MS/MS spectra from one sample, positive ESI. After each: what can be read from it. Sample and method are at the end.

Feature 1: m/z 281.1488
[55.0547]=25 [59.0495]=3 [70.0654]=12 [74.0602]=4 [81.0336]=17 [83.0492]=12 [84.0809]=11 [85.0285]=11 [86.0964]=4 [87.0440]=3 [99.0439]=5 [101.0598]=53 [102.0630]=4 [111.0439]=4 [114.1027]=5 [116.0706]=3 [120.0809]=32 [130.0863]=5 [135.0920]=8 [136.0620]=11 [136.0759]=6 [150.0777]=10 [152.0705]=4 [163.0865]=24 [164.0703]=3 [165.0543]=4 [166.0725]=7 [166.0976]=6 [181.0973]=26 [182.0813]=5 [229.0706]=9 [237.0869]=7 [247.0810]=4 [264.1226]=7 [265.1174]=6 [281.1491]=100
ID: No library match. Candidate ion formulas, none certain: C14H21N2O4+ (80% of fragment height). Top candidate: [M+H]+ of C14H20N2O4. If C14H21N2O4+: fragment formulas: 265.1174 C13H17N2O4+, 264.1226 C14H18NO4+, 237.0869 C11H13N2O4+, 182.0813 C9H12NO3+, 181.0973 C9H13N2O2+, 165.0543 C9H9O3+, 164.0703 C9H10NO2+, 163.0865 C9H11N2O+, 152.0705 C8H10NO2+, 136.0759 C8H10NO+, 135.0920 C8H11N2+, 130.0863 C6H12NO2+, 120.0809 C8H10N+, 116.0706 C5H10NO2+, 111.0439 C6H7O2+, 101.0598 C5H9O2+, 99.0439 C5H7O2+, 87.0440 C4H7O2+, 86.0964 C5H12N+, 85.0285 C4H5O2+, 84.0809 C5H10N+, 83.0492 C5H7O+, 81.0336 C5H5O+, 74.0602 C3H8NO+, 70.0654 C4H8N+, 59.0495 C3H7O+, 55.0547 C4H7+. Mass differences fit NH3 to 264.1226, C6H10O4 to 135.0920. Retention time: 0.5 min.

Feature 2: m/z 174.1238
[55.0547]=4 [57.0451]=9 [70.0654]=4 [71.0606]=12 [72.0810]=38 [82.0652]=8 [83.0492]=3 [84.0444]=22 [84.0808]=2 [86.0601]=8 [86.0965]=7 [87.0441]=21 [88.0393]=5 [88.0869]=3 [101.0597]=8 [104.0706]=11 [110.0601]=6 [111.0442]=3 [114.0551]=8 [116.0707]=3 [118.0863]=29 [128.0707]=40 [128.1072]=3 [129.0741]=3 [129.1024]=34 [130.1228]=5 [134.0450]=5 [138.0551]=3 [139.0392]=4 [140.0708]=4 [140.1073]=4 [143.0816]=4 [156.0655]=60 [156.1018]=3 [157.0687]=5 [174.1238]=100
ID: C7H16N3O2+; most likely C7H15N3O2 as [M+H]+. No structure assigned. Class: Carboxylic acids and derivatives. Estimated probability 0.78. Retention time: 0.4 min.
Possible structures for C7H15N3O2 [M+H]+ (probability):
  5% CN=C(N)NC(C(=O)O)C(C)C (in silico)
  4% CN=C(NC)NCCCC(=O)O (in silico)
  4% NIO, CC(=N)NCCCC(N)C(=O)O
  87% not listed
Peak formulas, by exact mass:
  55.0547 C4H7+
  57.0451 C2H5N2+
  70.0654 C4H8N+
  71.0606 C3H7N2+
  72.0810 C4H10N+
  82.0652 C5H8N+
  83.0492 C5H7O+
  84.0444 C4H6NO+
  84.0808 C5H10N+
  86.0601 C4H8NO+
  86.0965 C5H12N+
  87.0441 C4H7O2+
  88.0393 C3H6NO2+
  88.0869 C3H10N3+
  101.0597 C5H9O2+
  104.0706 C4H10NO2+
  110.0601 C6H8NO+
  114.0551 C5H8NO2+
  116.0707 C5H10NO2+
  118.0863 C5H12NO2+
  128.0707 C6H10NO2+
  129.1024 C6H13N2O+
  143.0816 C6H11N2O2+
  174.1238 precursor

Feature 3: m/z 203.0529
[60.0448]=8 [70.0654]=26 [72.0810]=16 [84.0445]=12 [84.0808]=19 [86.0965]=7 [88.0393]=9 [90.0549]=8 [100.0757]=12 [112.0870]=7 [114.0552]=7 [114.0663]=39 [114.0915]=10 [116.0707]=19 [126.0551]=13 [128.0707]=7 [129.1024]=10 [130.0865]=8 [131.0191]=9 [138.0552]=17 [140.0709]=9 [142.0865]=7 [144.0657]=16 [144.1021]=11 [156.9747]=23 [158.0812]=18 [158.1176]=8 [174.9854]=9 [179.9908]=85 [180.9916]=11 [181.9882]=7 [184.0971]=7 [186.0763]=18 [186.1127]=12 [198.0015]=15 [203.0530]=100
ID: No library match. Formula: undetermined. By mass alone: 138.0552 C7H8NO2+, 126.0551 C6H8NO2+, 84.0445 C4H6NO+, 60.0448 C2H6NO+. Retention time: 0.3 min.

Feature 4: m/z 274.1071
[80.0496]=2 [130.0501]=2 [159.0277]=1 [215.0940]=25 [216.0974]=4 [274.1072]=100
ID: Best ion formula, uncertain: C15H16NO4+. This scan alone may not settle the call. Estimated probability 0.69. Retention time: 0.4 min.
Peak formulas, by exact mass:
  80.0496 C5H6N+
  130.0501 C5H8NO3+
  215.0940 C13H13NO2+•
  274.1072 precursor

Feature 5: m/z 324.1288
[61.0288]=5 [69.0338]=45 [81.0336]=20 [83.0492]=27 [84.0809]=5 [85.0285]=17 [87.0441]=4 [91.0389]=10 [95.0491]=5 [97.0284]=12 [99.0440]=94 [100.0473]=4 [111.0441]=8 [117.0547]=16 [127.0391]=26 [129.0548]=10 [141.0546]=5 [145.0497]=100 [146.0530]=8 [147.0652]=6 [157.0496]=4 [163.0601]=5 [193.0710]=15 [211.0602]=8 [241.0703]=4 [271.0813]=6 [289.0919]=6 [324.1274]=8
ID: C12H22NO9+; most likely C12H18O9 as [M+NH4]+. No structure assigned. Estimated probability 0.81. Retention time: 0.4 min.
Peak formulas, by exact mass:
  61.0288 C2H5O2+
  69.0338 C4H5O+
  81.0336 C5H5O+
  83.0492 C5H7O+
  85.0285 C4H5O2+
  87.0441 C4H7O2+
  91.0389 C3H7O3+
  95.0491 C6H7O+
  97.0284 C5H5O2+
  99.0440 C5H7O2+
  111.0441 C6H7O2+
  117.0547 C5H9O3+
  127.0391 C6H7O3+
  129.0548 C6H9O3+
  141.0546 C7H9O3+
  145.0497 C6H9O4+
  147.0652 C6H11O4+
  157.0496 C7H9O4+
  163.0601 C6H11O5+
  193.0710 C7H13O6+
  211.0602 C10H11O5+
  241.0703 C11H13O6+
  271.0813 C12H15O7+
  289.0919 C12H17O8+
  324.1274 precursor

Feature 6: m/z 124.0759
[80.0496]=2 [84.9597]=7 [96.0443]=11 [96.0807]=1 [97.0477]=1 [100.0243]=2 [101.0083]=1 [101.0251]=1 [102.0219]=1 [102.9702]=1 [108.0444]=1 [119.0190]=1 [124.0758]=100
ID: C7H10NO+; most likely C7H9NO as [M+H]+. No structure assigned. Estimated probability 0.89. Retention time: 0.3 min.
Peak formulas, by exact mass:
  80.0496 C5H6N+
  96.0443 C5H6NO+
  96.0807 C6H10N+
  108.0444 C6H6NO+
  124.0758 precursor

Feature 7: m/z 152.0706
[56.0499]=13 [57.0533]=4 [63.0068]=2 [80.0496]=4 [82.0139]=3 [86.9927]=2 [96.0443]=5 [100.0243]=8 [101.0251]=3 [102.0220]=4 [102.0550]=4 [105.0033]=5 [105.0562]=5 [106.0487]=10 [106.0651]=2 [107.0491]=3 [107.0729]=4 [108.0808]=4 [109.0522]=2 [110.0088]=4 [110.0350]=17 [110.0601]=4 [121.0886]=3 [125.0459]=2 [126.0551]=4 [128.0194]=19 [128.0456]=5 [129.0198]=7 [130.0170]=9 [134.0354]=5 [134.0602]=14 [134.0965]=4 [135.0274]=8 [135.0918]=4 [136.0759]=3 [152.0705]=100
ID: Ion formula C8H10NO2+; adduct and structure open. Retention time: 0.3 min.

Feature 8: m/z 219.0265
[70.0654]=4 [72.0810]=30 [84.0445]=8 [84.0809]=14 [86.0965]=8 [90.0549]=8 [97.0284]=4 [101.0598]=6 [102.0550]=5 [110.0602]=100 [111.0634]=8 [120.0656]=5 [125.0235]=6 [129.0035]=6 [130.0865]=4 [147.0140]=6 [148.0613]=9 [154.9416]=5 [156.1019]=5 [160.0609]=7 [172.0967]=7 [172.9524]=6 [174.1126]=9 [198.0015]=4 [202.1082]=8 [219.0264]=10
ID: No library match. Formula: undetermined. By mass alone: 125.0235 C6H5O3+, 90.0549 C3H8NO2+, 84.0445 C4H6NO+. Retention time: 0.3 min.

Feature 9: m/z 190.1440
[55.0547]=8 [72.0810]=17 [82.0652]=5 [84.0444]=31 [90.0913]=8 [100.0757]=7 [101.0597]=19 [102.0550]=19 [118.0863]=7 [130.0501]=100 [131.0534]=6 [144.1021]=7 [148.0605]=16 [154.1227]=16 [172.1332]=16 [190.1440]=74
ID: C9H20NO3+; most likely C9H19NO3 as [M+H]+. No structure assigned. Estimated probability 0.87. Retention time: 0.4 min.
Peak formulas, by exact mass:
  55.0547 C4H7+
  72.0810 C4H10N+
  82.0652 C5H8N+
  84.0444 C4H6NO+
  90.0913 C4H12NO+
  100.0757 C5H10NO+
  101.0597 C5H9O2+
  102.0550 C4H8NO2+
  118.0863 C5H12NO2+
  144.1021 C7H14NO2+
  154.1227 C9H16NO+
  172.1332 C9H18NO2+
  190.1440 precursor

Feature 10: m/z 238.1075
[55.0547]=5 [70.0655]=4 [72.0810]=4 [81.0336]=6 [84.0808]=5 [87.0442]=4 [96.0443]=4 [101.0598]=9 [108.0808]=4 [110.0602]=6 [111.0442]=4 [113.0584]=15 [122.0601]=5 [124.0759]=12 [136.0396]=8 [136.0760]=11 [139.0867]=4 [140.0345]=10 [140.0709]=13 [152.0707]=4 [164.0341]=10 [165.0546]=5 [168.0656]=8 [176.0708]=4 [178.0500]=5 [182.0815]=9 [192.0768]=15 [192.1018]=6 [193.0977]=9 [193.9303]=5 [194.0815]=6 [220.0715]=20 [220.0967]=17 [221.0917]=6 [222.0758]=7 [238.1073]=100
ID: Best ion formula, uncertain: C12H16NO4+. Estimated probability 0.80. Retention time: 0.4 min.
Peak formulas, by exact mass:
  55.0547 C4H7+
  70.0655 C4H8N+
  72.0810 C4H10N+
  81.0336 C5H5O+
  84.0808 C5H10N+
  87.0442 C4H7O2+
  96.0443 C5H6NO+
  101.0598 C5H9O2+
  108.0808 C7H10N+
  110.0602 C6H8NO+
  111.0442 C6H7O2+
  122.0601 C7H8NO+
  124.0759 C7H10NO+
  136.0396 C7H6NO2+
  136.0760 C8H10NO+
  140.0345 C6H6NO3+
  140.0709 C7H10NO2+
  152.0707 C8H10NO2+
  164.0341 C8H6NO3+
  165.0546 C9H9O3+
  168.0656 C8H10NO3+
  176.0708 C10H10NO2+
  178.0500 C9H8NO3+
  182.0815 C9H12NO3+
  192.1018 C11H14NO2+
  194.0815 C10H12NO3+
  220.0967 C12H14NO3+
  222.0758 C11H12NO4+
  238.1073 precursor

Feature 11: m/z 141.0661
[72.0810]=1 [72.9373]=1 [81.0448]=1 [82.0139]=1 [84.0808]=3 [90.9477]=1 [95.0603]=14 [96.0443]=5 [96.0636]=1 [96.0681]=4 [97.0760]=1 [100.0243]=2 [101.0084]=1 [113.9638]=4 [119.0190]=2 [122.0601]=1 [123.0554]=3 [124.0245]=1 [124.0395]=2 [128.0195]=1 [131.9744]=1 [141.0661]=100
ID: C6H9N2O2+; most likely C6H8N2O2 as [M+H]+. No structure assigned. Estimated probability 0.77. Retention time: 0.3 min.
Peak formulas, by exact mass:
  81.0448 C4H5N2+
  95.0603 C5H7N2+
  96.0443 C5H6NO+
  97.0760 C5H9N2+
  123.0554 C6H7N2O+
  124.0395 C6H6NO2+
  141.0661 precursor

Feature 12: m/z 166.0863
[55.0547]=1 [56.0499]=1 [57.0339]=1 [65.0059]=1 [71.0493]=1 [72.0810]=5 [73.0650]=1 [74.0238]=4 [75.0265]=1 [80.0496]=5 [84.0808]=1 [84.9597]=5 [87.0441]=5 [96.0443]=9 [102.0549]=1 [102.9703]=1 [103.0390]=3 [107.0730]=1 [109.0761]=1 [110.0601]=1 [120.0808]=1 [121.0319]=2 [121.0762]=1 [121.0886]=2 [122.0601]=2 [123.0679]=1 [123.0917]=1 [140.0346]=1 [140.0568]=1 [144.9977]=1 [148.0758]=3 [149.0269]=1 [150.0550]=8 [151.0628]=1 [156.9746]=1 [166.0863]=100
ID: C9H12NO2+; most likely C9H11NO2 as [M+H]+. No structure assigned. Estimated probability 0.74. Retention time: 0.3 min.
Possible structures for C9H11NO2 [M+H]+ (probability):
  17% 4-(Dimethylamino)benzoic acid, CN(C)c1ccc(C(=O)O)cc1
  83% not listed
Peak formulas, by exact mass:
  55.0547 C4H7+
  56.0499 C3H6N+
  57.0339 C3H5O+
  71.0493 C4H7O+
  73.0650 C4H9O+
  74.0238 C2H4NO2+
  80.0496 C5H6N+
  84.0808 C5H10N+
  87.0441 C4H7O2+
  96.0443 C5H6NO+
  102.0549 C4H8NO2+
  110.0601 C6H8NO+
  120.0808 C8H10N+
  121.0886 C8H11N+•
  122.0601 C7H8NO+
  148.0758 C9H10NO+
  150.0550 C8H8NO2+
  151.0628 C8H9NO2+•
  166.0863 precursor

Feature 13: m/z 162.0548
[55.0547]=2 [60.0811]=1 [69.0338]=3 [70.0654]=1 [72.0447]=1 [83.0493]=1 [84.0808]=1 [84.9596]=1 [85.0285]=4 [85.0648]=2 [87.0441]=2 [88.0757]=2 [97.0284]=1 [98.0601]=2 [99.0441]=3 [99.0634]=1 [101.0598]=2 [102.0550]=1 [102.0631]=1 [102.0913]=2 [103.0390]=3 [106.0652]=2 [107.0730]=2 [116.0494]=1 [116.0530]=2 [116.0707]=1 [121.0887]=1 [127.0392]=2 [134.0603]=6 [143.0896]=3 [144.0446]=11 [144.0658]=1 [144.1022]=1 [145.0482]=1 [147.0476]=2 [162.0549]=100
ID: C9H8NO2+; most likely C9H7NO2 as [M+H]+. No structure assigned. Retention time: 0.4 min.

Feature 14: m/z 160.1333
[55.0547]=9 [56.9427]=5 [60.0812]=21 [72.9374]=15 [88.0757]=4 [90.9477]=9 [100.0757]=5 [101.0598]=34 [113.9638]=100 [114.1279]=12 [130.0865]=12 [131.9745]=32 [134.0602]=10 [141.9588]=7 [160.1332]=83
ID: Ion formula C8H18NO2+; adduct and structure open. Retention time: 0.5 min.

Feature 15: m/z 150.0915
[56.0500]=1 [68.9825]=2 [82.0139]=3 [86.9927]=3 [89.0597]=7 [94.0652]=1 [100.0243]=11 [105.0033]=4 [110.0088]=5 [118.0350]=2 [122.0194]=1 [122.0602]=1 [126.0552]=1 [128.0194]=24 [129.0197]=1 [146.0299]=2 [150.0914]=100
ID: Best ion formula, uncertain: C9H12NO+. This scan alone may not settle the call. Retention time: 0.4 min.

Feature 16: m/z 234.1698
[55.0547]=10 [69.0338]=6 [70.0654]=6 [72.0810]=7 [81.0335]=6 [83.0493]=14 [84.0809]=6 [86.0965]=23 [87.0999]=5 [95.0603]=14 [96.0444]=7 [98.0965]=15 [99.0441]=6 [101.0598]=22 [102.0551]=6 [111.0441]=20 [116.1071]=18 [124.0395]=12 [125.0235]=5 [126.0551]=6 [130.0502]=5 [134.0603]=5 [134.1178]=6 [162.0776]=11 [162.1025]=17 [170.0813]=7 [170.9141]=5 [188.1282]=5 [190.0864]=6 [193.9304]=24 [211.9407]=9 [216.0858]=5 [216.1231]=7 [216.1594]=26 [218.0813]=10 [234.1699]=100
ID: C11H24NO4+; most likely C11H23NO4 as [M+H]+. No structure assigned. Estimated probability 0.79. Retention time: 0.4 min.
Peak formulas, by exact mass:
  55.0547 C4H7+
  69.0338 C4H5O+
  70.0654 C4H8N+
  72.0810 C4H10N+
  81.0335 C5H5O+
  83.0493 C5H7O+
  84.0809 C5H10N+
  86.0965 C5H12N+
  96.0444 C5H6NO+
  98.0965 C6H12N+
  99.0441 C5H7O2+
  101.0598 C5H9O2+
  102.0551 C4H8NO2+
  111.0441 C6H7O2+
  116.1071 C6H14NO+
  126.0551 C6H8NO2+
  134.1178 C6H16NO2+
  188.1282 C9H18NO3+
  216.1594 C11H22NO3+
  234.1699 precursor

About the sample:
Organism or sample type: Homo sapiens
Acquired on: Q Exactive
Preparation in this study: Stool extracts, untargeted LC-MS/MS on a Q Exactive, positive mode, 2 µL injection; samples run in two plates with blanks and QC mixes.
Method: positive mode, Q Exactive
Clinical group: schizophrenia
Material: stool
Title: Schizophrenia and aging study
